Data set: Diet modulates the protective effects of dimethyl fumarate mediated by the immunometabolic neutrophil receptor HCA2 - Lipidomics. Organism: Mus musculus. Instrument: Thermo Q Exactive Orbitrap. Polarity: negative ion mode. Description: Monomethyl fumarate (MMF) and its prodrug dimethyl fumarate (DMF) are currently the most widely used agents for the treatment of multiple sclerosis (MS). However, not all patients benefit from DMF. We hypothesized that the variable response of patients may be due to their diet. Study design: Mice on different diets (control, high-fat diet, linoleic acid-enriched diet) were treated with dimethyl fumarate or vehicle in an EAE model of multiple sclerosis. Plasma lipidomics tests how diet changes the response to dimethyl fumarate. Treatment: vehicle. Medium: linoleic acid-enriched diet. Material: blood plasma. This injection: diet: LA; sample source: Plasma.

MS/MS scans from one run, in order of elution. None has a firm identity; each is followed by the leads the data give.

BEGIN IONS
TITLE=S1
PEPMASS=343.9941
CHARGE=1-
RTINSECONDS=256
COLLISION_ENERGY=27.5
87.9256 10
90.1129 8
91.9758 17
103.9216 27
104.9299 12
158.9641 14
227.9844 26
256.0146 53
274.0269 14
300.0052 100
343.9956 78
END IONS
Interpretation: Tentative formulas, best first: C8H12NO10P2-, score 0.56. The first would be C8H13NO10P2 as [M-H]-. Under C8H12NO10P2-: assigned ions: 300.0052 C7H12NO8P2-, 256.0146 C6H12NO6P2-, 227.9844 C4H8NO6P2-. Losses from the precursor: CO2 to 300.0052.

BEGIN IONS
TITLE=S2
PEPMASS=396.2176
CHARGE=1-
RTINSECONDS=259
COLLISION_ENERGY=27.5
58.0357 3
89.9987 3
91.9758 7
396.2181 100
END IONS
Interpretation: Best ion formula, uncertain: C24H30NO4-.

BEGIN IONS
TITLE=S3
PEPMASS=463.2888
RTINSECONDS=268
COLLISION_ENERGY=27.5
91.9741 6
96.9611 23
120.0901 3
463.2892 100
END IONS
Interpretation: Ion C27H43O4S-, likely [M-H]- of C27H44O4S; structure open. Confidence 0.83.
Assigned peaks: 96.9611 = HO4S-; 463.2892 = C27H43O4S- (precursor)
Possible structures for C27H44O4S [M-H]- (probability): cholesta-5,7-dien-3beta-ol 3-sulfate, CC(C)CCCC(C)C1CCC2C3=CC=C4CC(OS(=O)(=O)O)CCC4(C)C3CCC21C (0.27); Vitamin D3 sulfoconjugate, C=C1CCC(OS(=O)(=O)O)CC1=CC=C1CCCC2(C)C1CCC2C(C)CCCC(C)C (0.14); CC(C)CCCC(C)C1CCC2C3=C(CCC21C)C1(C)CCC(OS(=O)(=O)O)CC1C=C3 (0.05); CC(C)=CCCC(C)C1CCC2C3CC=C4CC(OS(=O)(=O)O)CCC4(C)C3CCC12C (0.05); CC(C)CC=CC(C)C1CCC2C3CC=C4CC(OS(=O)(=O)O)CCC4(C)C3CCC12C (0.04); none of these (0.45)
